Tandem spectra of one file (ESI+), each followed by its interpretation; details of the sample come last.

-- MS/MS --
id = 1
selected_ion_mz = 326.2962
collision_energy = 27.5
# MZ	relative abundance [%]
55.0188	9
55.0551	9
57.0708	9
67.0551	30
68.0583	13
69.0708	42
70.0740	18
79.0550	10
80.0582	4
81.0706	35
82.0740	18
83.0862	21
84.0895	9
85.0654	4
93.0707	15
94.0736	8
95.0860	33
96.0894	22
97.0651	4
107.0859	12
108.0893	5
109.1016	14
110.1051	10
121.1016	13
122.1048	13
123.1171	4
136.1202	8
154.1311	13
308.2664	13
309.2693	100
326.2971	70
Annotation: Neutral losses: NH3 to 309.2693. Fragments with one fitting formula: 121.1016 C9H13+, 109.1016 C8H13+, 107.0859 C8H11+, 95.0860 C7H11+, 83.0862 C6H11+, 81.0706 C6H9+. No confident formula. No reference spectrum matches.

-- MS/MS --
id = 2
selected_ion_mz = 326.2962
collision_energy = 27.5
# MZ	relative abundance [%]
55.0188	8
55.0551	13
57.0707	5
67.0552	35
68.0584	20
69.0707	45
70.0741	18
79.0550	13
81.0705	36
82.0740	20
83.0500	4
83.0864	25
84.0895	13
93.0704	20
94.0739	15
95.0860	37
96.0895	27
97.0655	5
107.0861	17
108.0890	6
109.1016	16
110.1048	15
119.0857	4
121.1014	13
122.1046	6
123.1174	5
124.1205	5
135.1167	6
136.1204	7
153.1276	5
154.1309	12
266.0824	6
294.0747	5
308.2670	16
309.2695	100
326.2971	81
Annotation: Neutral losses: NH3 to 309.2695. Fragments with one fitting formula: 123.1174 C9H15+, 121.1014 C9H13+, 109.1016 C8H13+, 107.0861 C8H11+, 97.0655 C6H9O+, 95.0860 C7H11+, 93.0704 C7H9+, 81.0705 C6H9+, 79.0550 C6H7+. No confident formula. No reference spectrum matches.

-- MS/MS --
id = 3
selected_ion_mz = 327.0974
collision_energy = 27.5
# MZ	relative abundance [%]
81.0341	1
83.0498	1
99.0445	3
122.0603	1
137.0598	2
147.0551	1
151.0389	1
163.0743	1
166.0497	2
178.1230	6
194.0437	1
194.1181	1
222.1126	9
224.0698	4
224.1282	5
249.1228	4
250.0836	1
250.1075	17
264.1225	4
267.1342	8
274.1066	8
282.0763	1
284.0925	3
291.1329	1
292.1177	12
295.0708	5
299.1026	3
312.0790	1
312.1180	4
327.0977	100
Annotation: Reads as metal adduct ion. Estimated probability 0.57.

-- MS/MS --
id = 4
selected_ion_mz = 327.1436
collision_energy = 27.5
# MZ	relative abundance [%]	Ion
53.0395	10	C4H5+
57.0708	5	C4H9+
58.0661	5
67.0551	10	C5H7+
69.0344	34	C4H5O+
71.0500	5	C4H7O+
81.0342	33	C5H5O+
81.0707	10	C6H9+
83.0498	12	C5H7O+
85.0291	14	C4H5O2+
85.0654	13	C5H9O+
93.0705	11	C7H9+
95.0497	13	C6H7O+
97.0652	14	C6H9O+
99.0445	100	C5H7O2+
109.0288	9	C6H5O2+
109.0651	9	C7H9O+
113.0599	15	C6H9O2+
123.0442	4	C7H7O2+
127.0393	20	C6H7O3+
139.0755	4	C8H11O2+
147.0437	9	C9H7O2+
193.0858	4	C11H13O3+
211.0963	9	C11H15O4+
243.0854	4
312.1179	20
327.1433	42	precursor
Annotation: Tentative composition C16H23O7+. Estimated probability 0.65.

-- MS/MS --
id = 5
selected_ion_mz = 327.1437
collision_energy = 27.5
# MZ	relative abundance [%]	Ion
53.0396	4	C4H5+
67.0550	9	C5H7+
69.0343	24	C4H5O+
71.0500	5	C4H7O+
81.0342	25	C5H5O+
81.0706	5	C6H9+
83.0498	8	C5H7O+
85.0289	16	C4H5O2+
85.0655	10	C5H9O+
93.0703	9	C7H9+
95.0496	11	C6H7O+
97.0289	9	C5H5O2+
97.0654	15	C6H9O+
99.0445	100	C5H7O2+
109.0290	5	C6H5O2+
109.0652	11	C7H9O+
113.0600	12	C6H9O2+
121.0649	8	C8H9O+
127.0391	12	C6H7O3+
137.0598	4	C8H9O2+
139.0757	4	C8H11O2+
193.0863	9	C11H13O3+
211.0962	10	C11H15O4+
229.1071	5	C11H17O5+ loss of C5H6O2
266.1133	13
312.0831	5
312.1187	96
327.1422	89	precursor
Annotation: Tentative composition C16H23O7+. Estimated probability 0.65.

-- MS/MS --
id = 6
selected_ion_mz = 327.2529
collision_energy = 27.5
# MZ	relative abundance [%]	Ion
55.0552	10	C4H7+
67.0551	26	C5H7+
69.0707	22	C5H9+
79.0551	16	C6H7+
81.0706	32	C6H9+
83.0864	13	C6H11+
91.0549	10	C7H7+
93.0704	33	C7H9+
95.0862	32	C7H11+
97.0655	4	C6H9O+
97.1017	11	C7H13+
107.0860	24	C8H11+
109.1016	24	C8H13+
119.0859	11	C9H11+
121.1015	28	C9H13+
123.0809	4	C8H11O+
123.1172	9	C9H15+
125.0965	14	C8H13O+
133.1011	9	C10H13+
135.1173	9	C10H15+
137.0966	16	C9H13O+
139.1118	13	C9H15O+
149.1328	5	C11H17+
266.0941	4
277.2166	29	C18H29O2+ loss of CH6O2
293.0805	39
294.0894	13
295.2271	42	C18H31O3+ loss of CH4O
297.0768	6
311.0912	100
312.0989	11
327.2524	19	precursor
Annotation: Likely formula C19H34O4 ([M+H]+, ion C19H35O4+). Estimated probability 0.81.

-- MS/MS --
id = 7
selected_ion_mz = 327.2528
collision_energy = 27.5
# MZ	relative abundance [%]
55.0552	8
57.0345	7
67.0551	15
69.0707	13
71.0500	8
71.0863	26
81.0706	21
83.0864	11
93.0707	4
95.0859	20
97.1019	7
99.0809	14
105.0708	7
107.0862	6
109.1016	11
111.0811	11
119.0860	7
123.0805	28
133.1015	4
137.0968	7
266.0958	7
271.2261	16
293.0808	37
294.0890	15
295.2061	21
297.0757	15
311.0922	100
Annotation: Likely formula C19H34O4 ([M+H]+, ion C19H35O4+).

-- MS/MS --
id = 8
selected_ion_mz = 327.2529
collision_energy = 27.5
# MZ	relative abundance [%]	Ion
55.0553	21
57.0344	11	C3H5O+
57.0708	35	C4H9+
67.0551	32	C5H7+
69.0707	47	C5H9+
71.0863	44	C5H11+
79.0549	5	C6H7+
81.0708	56	C6H9+
83.0862	27	C6H11+
85.0655	19	C5H9O+
85.1018	4	C6H13+
91.0547	5	C7H7+
93.0705	12	C7H9+
95.0863	58	C7H11+
97.0656	5	C6H9O+
97.1018	20	C7H13+
99.0811	24	C6H11O+
105.0707	6	C8H9+
107.0861	5	C8H11+
109.0107	3
109.1015	23	C8H13+
111.1177	9	C8H15+
119.0860	6	C9H11+
121.1012	11	C9H13+
123.1169	13	C9H15+
127.1121	4	C8H15O+
133.1011	4	C10H13+
135.1164	5	C10H15+
137.1322	5	C10H17+
151.1484	3	C11H19+
161.1327	11	C12H17+
217.1947	11	C16H25+
235.2055	4	C16H27O+ loss of C3H8O3
271.2266	19	C16H31O3+ loss of C3H4O
292.2702	4
327.2537	100	precursor
Annotation: Likely formula C19H34O4 ([M+H]+, ion C19H35O4+). Estimated probability 0.73.

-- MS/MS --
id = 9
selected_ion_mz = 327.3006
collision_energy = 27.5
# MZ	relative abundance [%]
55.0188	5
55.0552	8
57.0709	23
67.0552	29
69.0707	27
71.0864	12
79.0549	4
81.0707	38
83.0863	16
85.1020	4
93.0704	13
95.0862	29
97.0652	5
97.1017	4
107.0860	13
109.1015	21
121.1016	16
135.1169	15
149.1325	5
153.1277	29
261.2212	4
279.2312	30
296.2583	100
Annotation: Neutral losses: CH5N to 296.2583. Fragments with one fitting formula: 153.1277 C10H17O+, 149.1325 C11H17+, 135.1169 C10H15+, 121.1016 C9H13+, 109.1015 C8H13+, 107.0860 C8H11+, 95.0862 C7H11+, 93.0704 C7H9+. No confident formula. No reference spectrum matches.

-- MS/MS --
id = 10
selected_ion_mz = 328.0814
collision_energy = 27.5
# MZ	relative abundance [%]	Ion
58.0661	19
85.0290	2	C4H5O2+
97.0288	2	C5H5O2+
98.0603	2	C5H8NO+
99.0444	2	C5H7O2+
120.0812	5
121.0283	2	C7H5O2+
121.0651	4	C8H9O+
132.0813	6	C9H10N+
138.0552	6	C7H8NO2+
166.0496	4	C8H8NO3+
166.0865	5
238.0862	7	C15H12NO2+ loss of C2H2O4
251.0705	5	C16H11O3+ loss of CH3NO3
254.0802	5
255.0878	9
256.0974	5	C15H14NO3+ loss of C2O3
264.1230	5
265.0858	30
266.0811	16	C16H12NO3+ loss of CH2O3
282.0759	9	C16H12NO4+ loss of CH2O2
283.0982	6
284.0917	36	C16H14NO4+ loss of CO2
292.1189	4
310.0707	5	C17H12NO5+ loss of H2O
310.1273	14
328.0814	100	precursor
Annotation: Likely formula C17H13NO6 ([M+H]+, ion C17H14NO6+). Estimated probability 0.72.

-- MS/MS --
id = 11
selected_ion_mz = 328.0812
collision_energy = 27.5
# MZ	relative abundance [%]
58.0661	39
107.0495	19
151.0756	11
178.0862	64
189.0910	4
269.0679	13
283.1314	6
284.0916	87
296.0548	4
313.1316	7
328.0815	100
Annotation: Neutral losses: CO2 to 284.0916. Fragments with one fitting formula: 107.0495 C7H7O+. No confident formula. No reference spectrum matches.

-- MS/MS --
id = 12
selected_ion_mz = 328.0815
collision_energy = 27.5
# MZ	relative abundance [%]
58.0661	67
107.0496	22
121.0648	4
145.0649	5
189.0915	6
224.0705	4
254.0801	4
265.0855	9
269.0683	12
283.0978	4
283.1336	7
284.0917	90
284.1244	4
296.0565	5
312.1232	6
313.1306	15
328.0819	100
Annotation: Neutral losses: CO2 to 284.0917. Fragments with one fitting formula: 107.0496 C7H7O+. No confident formula. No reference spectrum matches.

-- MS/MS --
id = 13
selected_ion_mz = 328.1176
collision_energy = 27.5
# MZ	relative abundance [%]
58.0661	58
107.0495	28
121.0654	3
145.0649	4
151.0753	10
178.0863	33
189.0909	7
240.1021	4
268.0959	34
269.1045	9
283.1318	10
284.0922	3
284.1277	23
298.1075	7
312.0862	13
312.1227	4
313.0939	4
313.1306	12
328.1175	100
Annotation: Reads as metal adduct ion. Estimated probability 0.59.

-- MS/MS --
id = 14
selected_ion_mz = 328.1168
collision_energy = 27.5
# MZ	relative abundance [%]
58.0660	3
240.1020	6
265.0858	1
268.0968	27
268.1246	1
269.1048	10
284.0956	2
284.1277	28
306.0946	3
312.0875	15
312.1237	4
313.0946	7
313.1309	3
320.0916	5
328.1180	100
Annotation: Neutral losses: CO2 to 284.1277, C2H4O2 to 268.0968. Candidate ion formulas, none certain: C18H18NO5+ (score 0.34, explains 67%). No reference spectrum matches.

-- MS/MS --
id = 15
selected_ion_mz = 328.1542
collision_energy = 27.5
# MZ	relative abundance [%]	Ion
58.0661	36	C3H8N+
86.0608	3	C4H8NO+
97.0287	2	C5H5O2+
98.0604	9	C5H8NO+
107.0497	5	C7H7O+
116.0710	3	C5H10NO2+
123.0442	5	C7H7O2+
138.0915	1	C8H12NO+
166.0861	1	C9H12NO2+
190.0865	4	C11H12NO2+
194.0811	6	C10H12NO3+
205.0653	3
212.0912	3	C10H14NO4+
223.0749	7	C15H11O2+
230.1021	1
233.0589	3
237.0919	4	C16H13O2+ loss of C3H9NO2
251.0699	24	C16H11O3+ loss of C3H11NO
255.1005	5
265.0857	29	C17H13O3+ loss of C2H9NO
268.0724	5	C16H12O4+•
283.0963	32	C17H15O4+ loss of C2H7N
285.1126	1	C17H17O4+ loss of C2H5N
310.1287	2
313.1292	2
328.1538	100	precursor
Annotation: Likely formula C19H22NO4 ([M]+, ion C19H22NO4+). Estimated probability 0.76.

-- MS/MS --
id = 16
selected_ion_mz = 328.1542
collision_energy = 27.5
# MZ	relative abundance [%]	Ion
58.0661	82	C3H8N+
121.0287	20	C7H5O2+
237.0910	4	C16H13O2+ loss of C3H9NO2
255.1017	4	C16H15O3+ loss of C3H7NO
265.0862	5	C17H13O3+ loss of C2H9NO
283.0961	7	C17H15O4+ loss of C2H7N
328.1544	100	precursor
Annotation: Likely formula C19H22NO4 ([M]+, ion C19H22NO4+). Estimated probability 0.78.

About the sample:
Species named by the depositors: Coptis chinensis
Instrument: Q Exactive
Dataset: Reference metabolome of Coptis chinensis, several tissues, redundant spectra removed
